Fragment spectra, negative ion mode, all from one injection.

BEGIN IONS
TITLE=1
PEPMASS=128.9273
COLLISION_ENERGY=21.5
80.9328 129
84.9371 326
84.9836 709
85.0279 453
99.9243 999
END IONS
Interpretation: Likely inorganic or metal-containing ion. The spectrum may be mixed. It comes off at 2424 s.

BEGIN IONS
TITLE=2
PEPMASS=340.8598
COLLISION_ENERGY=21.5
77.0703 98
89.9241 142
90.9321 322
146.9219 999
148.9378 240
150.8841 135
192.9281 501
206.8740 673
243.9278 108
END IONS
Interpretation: Likely inorganic or metal-containing ion. It comes off at 2424 s.

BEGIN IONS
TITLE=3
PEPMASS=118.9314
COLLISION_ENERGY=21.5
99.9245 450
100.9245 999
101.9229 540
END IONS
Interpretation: Likely inorganic or metal-containing ion. The spectrum may be mixed. It comes off at 2424 s.

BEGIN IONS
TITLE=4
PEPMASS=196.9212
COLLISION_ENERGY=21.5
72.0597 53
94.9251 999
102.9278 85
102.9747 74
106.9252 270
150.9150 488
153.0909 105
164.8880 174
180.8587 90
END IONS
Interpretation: Likely inorganic or metal-containing ion. It comes off at 2423 s.

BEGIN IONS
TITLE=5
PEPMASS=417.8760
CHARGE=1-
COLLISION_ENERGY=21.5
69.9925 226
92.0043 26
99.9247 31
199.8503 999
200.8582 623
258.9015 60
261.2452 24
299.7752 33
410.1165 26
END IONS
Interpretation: Likely inorganic or metal-containing ion. It comes off at 2425 s.

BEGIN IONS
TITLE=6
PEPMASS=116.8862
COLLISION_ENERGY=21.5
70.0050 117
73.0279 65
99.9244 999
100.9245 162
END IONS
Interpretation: Likely inorganic or metal-containing ion. This scan alone may not settle the call. The spectrum may be mixed. It comes off at 2424 s.

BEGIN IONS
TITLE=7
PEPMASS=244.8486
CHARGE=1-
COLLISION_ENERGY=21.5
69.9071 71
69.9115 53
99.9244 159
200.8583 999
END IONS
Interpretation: Likely inorganic or metal-containing ion. This scan alone may not settle the call. It comes off at 2425 s.

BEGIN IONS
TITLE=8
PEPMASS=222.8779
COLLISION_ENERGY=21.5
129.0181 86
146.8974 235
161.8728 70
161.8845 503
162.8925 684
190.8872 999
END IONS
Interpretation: Likely inorganic or metal-containing ion. It comes off at 2424 s.

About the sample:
Source: Solanum lycopersicum
Mass spectrometer: Thermo Q Exactive Plus Orbitrap
Preparation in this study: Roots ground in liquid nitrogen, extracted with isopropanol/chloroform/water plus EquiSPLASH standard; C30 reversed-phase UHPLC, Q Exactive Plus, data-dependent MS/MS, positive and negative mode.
Run details: extract: isopropanol/chloroform/methanol lipid extraction; treatment: hypoxia (48 h waterlogging); strain: Moneymaker; material: roots; method: C30 reversed phase, negative mode
Title: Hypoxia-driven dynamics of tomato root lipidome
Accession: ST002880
